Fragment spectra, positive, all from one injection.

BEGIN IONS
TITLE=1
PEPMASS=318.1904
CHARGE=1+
95.0852 5 C7H11+
97.0645 39 C6H9O+
99.0437 100 C5H7O2+
101.0594 13 C5H9O2+
109.0644 5 C7H9O+
109.1012 2
111.0437 4
111.0802 3
113.0595 11 C6H9O2+
115.0751 33 C6H11O2+
121.1016 3
123.0801 8 C8H11O+ (C7H17NO5 lost)
125.0593 4
125.0965 2
127.0750 4
137.0959 4 C9H13O+ (C6H15NO5 lost)
141.0907 7 C8H13O2+ (C7H15NO4 lost)
142.1001 3
143.0699 3
145.0494 5 C6H9O4+ (C9H19NO2 lost)
157.0858 44 C8H13O3+ (C7H15NO3 lost)
165.0906 3
169.0859 5 C9H13O3+ (C6H15NO3 lost)
203.0927 3
318.1908 9 precursor
END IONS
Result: Likely formula C15H24O6 ([M+NH4]+, ion C15H28NO6+). Estimated probability 0.88. Retention 3 s.
Ranked candidates for C15H24O6 [M+NH4]+: CC=COC1C(C2COC(C)(C)O2)OC2OC(C)(C)OC21, p=11% | something else, p=89%

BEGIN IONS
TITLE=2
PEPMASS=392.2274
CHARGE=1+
97.0644 100 C6H9O+
99.0435 99 C5H7O2+
101.0594 31 C5H9O2+
111.0803 18 C7H11O+
113.0594 72 C6H9O2+
115.0750 55 C6H11O2+
123.0798 33 C8H11O+
125.0599 18 C7H9O2+
125.0958 15 C8H13O+
127.0752 23 C7H11O2+
131.0696 25 C6H11O3+
135.1411 10
137.0964 14 C9H13O+
141.0543 14 C7H9O3+
149.0230 32 C8H5O3+
150.0249 12
160.9177 14
176.0237 12
179.9105 13
319.3261 13
320.0884 10
374.2785 12
END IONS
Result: Ion formula probably C18H34NO8+. Estimated probability 0.64. Retention 4 s.

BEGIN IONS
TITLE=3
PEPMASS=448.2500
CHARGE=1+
95.0853 19 C7H11+
97.0643 100 C6H9O+
99.0436 66 C5H7O2+
99.0800 10 C6H11O+
101.0593 35 C5H9O2+
109.0646 37 C7H9O+
111.0437 15 C6H7O2+
111.0801 22 C7H11O+
113.0595 55 C6H9O2+
115.0750 89 C6H11O2+
121.1011 10 C9H13+
123.0800 26 C8H11O+
125.0599 21 C7H9O2+
127.0747 17 C7H11O2+
131.0701 35 C6H11O3+
139.0741 7
141.0549 6 C7H9O3+
141.0906 23 C8H13O2+
157.0857 17 C8H13O3+
165.0910 9 C10H13O2+
167.1075 8
169.0856 78 C9H13O3+
187.0961 8 C9H15O4+
318.1908 11 C15H28NO6+ (C6H10O3 lost)
413.9376 7
END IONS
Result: Ion formula probably C21H38NO9+. Estimated probability 0.59. Retention 7 s.

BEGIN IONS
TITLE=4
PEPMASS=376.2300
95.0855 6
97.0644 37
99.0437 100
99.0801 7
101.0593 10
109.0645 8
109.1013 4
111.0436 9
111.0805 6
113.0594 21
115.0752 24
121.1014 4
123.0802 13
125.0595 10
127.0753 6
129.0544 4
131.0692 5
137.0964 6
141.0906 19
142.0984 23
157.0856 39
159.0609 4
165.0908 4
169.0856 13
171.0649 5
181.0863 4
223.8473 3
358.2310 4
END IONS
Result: Formula candidates: C16H35NNaO7+, score 0.79. If right, neutral C16H35NO7, [M+Na]+. Assuming C16H35NNaO7+: peaks explained: 171.0649 C8H11O4+, 169.0856 C9H13O3+, 165.0908 C10H13O2+, 157.0856 C8H13O3+, 141.0906 C8H13O2+, 137.0964 C9H13O+, 131.0692 C6H11O3+, 129.0544 C6H9O3+, 127.0753 C7H11O2+, 125.0595 C7H9O2+, 123.0802 C8H11O+, 121.1014 C9H13+, 115.0752 C6H11O2+, 113.0594 C6H9O2+, 111.0805 C7H11O+, 111.0436 C6H7O2+, 109.1013 C8H13+, 109.0645 C7H9O+, 101.0593 C5H9O2+, 99.0801 C6H11O+, 99.0437 C5H7O2+, 97.0644 C6H9O+, 95.0855 C7H11+. Retention 10 s.

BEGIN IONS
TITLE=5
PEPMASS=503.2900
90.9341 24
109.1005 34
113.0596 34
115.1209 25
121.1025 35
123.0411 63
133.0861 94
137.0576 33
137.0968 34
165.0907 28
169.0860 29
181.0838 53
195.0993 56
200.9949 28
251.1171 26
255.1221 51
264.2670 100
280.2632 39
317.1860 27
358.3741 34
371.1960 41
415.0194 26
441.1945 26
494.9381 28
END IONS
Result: Low-mass fragments fit 169.0860 C9H13O3+, 133.0861 C6H13O3+, 113.0596 C6H9O2+, 109.1005 C8H13+. Retention 10 s.

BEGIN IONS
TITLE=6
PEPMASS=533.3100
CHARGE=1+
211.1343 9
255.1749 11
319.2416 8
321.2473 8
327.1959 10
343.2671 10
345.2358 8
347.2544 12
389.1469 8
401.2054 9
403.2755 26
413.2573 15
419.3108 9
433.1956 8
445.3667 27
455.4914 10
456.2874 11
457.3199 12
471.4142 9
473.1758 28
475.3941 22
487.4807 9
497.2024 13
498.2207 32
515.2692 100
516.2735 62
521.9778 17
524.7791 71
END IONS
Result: Ion formula probably C28H46NaO8+. This scan alone may not settle the call. Much of the strong signal is not assigned to this ion. Retention 12 s.

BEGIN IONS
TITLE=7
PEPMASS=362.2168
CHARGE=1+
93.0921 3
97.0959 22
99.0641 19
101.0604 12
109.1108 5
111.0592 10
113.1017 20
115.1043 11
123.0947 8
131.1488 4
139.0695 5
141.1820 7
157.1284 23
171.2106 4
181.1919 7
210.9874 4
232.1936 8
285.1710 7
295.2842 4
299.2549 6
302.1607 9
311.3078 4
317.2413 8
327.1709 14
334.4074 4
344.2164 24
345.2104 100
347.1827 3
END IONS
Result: Ion formula C17H32NO7+; adduct and structure open. This scan alone may not settle the call. Much of the strong signal is not assigned to this ion. Retention 14 s.

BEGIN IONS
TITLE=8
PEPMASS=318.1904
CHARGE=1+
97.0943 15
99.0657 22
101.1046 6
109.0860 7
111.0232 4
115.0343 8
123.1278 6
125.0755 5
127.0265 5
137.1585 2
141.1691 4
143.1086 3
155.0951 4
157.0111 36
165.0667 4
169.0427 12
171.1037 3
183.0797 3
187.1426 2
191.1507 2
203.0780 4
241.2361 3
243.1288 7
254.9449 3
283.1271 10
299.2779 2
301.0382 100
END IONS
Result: Ion formula C15H28NO6+; adduct and structure open. This scan alone may not settle the call. Much of the strong signal is not assigned to this ion. Retention 15 s.

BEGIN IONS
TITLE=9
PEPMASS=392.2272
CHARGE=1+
95.0853 16 C7H11+
97.0643 81 C6H9O+
99.0436 100 C5H7O2+
101.0594 50 C5H9O2+
109.0643 16 C7H9O+
111.0439 14 C6H7O2+
111.0807 23 C7H11O+
112.1074 9
113.0593 56 C6H9O2+
115.0751 45 C6H11O2+
123.0798 30 C8H11O+
125.0597 20 C7H9O2+
127.0755 22 C7H11O2+
131.0702 22 C6H11O3+
141.0907 13 C8H13O2+
143.0036 10
143.0708 12 C7H11O3+
149.0229 27 C8H5O3+
157.0855 25 C8H13O3+
169.0861 13 C9H13O3+
178.2047 10
223.9252 10
270.8105 12
374.2352 21
END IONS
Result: Ion formula probably C18H34NO8+. Estimated probability 0.64. Retention 16 s.

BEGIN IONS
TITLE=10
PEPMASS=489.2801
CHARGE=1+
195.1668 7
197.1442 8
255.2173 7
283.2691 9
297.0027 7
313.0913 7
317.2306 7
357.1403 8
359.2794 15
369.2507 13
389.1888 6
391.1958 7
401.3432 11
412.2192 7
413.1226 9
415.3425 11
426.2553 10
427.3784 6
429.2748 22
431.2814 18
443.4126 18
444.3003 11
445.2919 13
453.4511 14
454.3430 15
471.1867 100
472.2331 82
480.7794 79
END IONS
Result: Neutral losses: CO2 to 445.2919. Retention 18 s.

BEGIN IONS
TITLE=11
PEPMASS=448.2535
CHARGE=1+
90.8955 8
95.0852 21 C7H11+
97.0644 100 C6H9O+
99.0437 81 C5H7O2+
99.0804 12 C6H11O+
101.0593 37 C5H9O2+
109.0645 42 C7H9O+
109.1007 11 C8H13+
111.0434 22 C6H7O2+
111.0800 25 C7H11O+
113.0595 50 C6H9O2+
115.0750 82 C6H11O2+
121.1017 8 C9H13+
123.0805 28 C8H11O+
125.0596 20 C7H9O2+
127.0753 20 C7H11O2+
131.0702 36 C6H11O3+
137.0959 13 C9H13O+
141.0557 9
141.0912 20 C8H13O2+
155.1073 9 C9H15O2+
157.0846 18
165.0906 14 C10H13O2+
169.0856 87 C9H13O3+
187.0971 8 C9H15O4+
318.1876 14
355.1818 7
406.3318 6
END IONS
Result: Ion formula probably C21H38NO9+. Estimated probability 0.59. Retention 18 s.

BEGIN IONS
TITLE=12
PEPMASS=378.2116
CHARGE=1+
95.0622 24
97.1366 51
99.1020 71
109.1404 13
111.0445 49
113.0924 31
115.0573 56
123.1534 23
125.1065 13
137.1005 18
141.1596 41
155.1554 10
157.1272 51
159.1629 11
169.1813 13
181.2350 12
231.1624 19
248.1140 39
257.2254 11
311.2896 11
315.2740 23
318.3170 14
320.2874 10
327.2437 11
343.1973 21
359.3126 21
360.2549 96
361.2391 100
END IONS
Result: Low-mass fragments fit 125.1065 C7H13N2+, 111.0445 C6H7O2+. Retention 25 s.

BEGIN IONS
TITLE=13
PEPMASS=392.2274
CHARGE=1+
95.0490 12 C6H7O+
95.0847 17 C7H11+
97.0644 90 C6H9O+
99.0436 100 C5H7O2+
99.0800 14 C6H11O+
101.0594 43 C5H9O2+
109.0645 26 C7H9O+
109.1116 12
111.0799 44 C7H11O+
113.0591 81 C6H9O2+
115.0751 47 C6H11O2+
121.0755 10
123.0801 34 C8H11O+
125.0961 16 C8H13O+
127.0749 22 C7H11O2+
131.0701 32 C6H11O3+
137.0936 19
141.0907 31 C8H13O2+
148.1602 11
149.0235 23 C8H5O3+
153.0939 10
157.0858 23 C8H13O3+
167.1084 10
169.0851 16 C9H13O3+
374.2366 18
END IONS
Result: Ion formula probably C18H34NO8+. Estimated probability 0.64. Retention 29 s.

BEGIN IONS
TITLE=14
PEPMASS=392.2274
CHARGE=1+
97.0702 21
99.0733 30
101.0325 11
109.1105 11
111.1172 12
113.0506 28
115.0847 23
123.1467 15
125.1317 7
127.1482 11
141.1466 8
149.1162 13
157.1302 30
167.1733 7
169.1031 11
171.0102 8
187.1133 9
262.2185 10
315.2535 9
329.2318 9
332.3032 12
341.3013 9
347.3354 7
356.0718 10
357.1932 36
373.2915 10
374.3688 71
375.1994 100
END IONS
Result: Low-mass fragments fit 127.1482 C9H19+, 125.1317 C9H17+, 111.1172 C8H15+. Retention 30 s.

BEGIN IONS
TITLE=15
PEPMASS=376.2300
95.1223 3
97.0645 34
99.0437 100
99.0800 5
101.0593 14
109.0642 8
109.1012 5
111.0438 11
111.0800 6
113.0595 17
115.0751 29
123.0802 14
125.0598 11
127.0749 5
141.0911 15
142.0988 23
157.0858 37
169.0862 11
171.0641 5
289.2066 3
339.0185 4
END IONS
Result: Low-mass fragments fit 169.0862 C9H13O3+, 157.0858 C8H13O3+, 141.0911 C8H13O2+, 127.0749 C7H11O2+, 125.0598 C7H9O2+, 123.0802 C8H11O+, 115.0751 C6H11O2+, 113.0595 C6H9O2+, 111.0800 C7H11O+, 111.0438 C6H7O2+, 101.0593 C5H9O2+, 99.0437 C5H7O2+, 97.0645 C6H9O+. Retention 30 s.

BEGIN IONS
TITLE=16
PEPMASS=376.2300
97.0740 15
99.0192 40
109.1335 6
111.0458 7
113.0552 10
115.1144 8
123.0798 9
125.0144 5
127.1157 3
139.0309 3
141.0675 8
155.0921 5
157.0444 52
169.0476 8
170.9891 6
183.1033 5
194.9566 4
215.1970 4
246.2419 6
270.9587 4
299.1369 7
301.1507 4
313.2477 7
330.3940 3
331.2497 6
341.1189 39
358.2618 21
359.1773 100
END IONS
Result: Low-mass fragments fit 155.0921 C6H11N4O+, 99.0192 C3H3N2O2+. Retention 30 s.

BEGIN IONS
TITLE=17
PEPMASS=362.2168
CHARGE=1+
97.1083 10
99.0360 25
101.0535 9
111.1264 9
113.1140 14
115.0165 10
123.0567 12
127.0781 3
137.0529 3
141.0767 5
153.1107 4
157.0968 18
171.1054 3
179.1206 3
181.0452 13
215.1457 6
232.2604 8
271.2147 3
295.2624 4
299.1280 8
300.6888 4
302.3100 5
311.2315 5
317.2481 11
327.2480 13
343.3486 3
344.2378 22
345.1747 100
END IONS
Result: Ion formula C17H32NO7+; adduct and structure open. This scan alone may not settle the call. Much of the strong signal is not assigned to this ion. Retention 37 s.

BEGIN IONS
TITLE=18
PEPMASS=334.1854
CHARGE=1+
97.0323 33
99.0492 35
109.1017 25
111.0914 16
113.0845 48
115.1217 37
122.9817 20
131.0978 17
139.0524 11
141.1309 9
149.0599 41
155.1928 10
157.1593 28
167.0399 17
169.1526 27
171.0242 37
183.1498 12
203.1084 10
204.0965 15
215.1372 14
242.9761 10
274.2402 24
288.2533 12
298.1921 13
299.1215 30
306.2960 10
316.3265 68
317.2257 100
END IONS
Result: Ion formula probably C15H28NO7+. This scan alone may not settle the call. Much of the strong signal is not assigned to this ion. Retention 38 s.

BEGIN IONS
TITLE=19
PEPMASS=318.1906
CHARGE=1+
95.0849 7 C7H11+
97.0643 38 C6H9O+
99.0437 100 C5H7O2+
101.0593 15 C5H9O2+
107.0848 2
109.0645 8 C7H9O+
109.1009 3
111.0436 3
111.0802 5 C7H11O+
113.0594 13 C6H9O2+
115.0750 33 C6H11O2+
123.0806 7 C8H11O+ (C7H17NO5 lost)
125.0599 5 C7H9O2+ (C8H19NO4 lost)
127.0746 3
137.0961 3
139.0745 2
141.0907 7 C8H13O2+ (C7H15NO4 lost)
145.0493 5 C6H9O4+ (C9H19NO2 lost)
157.0856 37 C8H13O3+ (C7H15NO3 lost)
165.0907 4
169.0857 4 C9H13O3+ (C6H15NO3 lost)
203.0896 3
253.1485 2
318.1899 9 precursor
END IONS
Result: Likely formula C15H24O6 ([M+NH4]+, ion C15H28NO6+). Estimated probability 0.88. Retention 38 s.
Ranked candidates for C15H24O6 [M+NH4]+: CC=COC1C(C2COC(C)(C)O2)OC2OC(C)(C)OC21, p=11% | something else, p=89%

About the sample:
Species: Homo sapiens
Acquired on: LTQ Velos ETD
Run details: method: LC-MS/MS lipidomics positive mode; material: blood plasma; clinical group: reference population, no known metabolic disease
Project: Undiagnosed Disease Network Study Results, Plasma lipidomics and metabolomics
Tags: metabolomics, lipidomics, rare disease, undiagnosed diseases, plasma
